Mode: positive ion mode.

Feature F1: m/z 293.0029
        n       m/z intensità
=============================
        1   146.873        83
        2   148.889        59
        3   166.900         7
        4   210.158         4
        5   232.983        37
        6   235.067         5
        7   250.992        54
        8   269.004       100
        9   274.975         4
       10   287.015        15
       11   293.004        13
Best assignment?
Losses from the precursor: C2H2O to 250.992, C2H4O2 to 232.983. Eluted at 0.1 min.

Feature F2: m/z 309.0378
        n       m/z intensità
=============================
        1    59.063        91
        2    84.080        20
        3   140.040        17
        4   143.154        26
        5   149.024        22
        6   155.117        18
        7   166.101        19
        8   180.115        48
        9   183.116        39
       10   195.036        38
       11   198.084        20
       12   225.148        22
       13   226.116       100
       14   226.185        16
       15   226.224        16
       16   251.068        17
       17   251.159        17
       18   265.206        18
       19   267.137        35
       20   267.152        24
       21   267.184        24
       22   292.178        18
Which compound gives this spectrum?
Low-mass fragments fit 84.080 C5H10N+. Possible markers: 84.080 (lysine or pipecolate immonium). Eluted at 0.1 min.

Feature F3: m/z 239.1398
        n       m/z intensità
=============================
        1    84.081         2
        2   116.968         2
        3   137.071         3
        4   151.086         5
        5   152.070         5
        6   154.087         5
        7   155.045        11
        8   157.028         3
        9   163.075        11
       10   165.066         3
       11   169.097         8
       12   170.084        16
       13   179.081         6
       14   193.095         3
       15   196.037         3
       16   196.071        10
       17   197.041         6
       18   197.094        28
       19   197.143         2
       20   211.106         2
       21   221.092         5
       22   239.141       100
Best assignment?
Best ion formula, uncertain: C12H19N2O3+. The call may need more than this one scan. Eluted at 0.3 min.
Annotated peaks: 84.081 C5H10N+; 137.071 C7H9N2O+; 151.086 C8H11N2O+; 152.070 C8H10NO2+; 154.087 C8H12NO2+; 155.045 C6H7N2O3+; 163.075 C10H11O2+; 165.066 C8H9N2O2+; 169.097 C8H13N2O2+; 170.084 C11H10N2+•; 179.081 C9H11N2O2+; 239.141 precursor

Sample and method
Source: Rattus norvegicus
Preparation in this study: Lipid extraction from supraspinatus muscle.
Time: 60 days after surgery
Health: rotator cuff tear
Material: supraspinatus muscle
Setting: left shoulder
Title: Metabolomics Workbench ST000666 - GNPS - Rat Rotator Cuff Lipidomics
Tags: Metabolomics Workbench, ST000666, MS analysis
Accession: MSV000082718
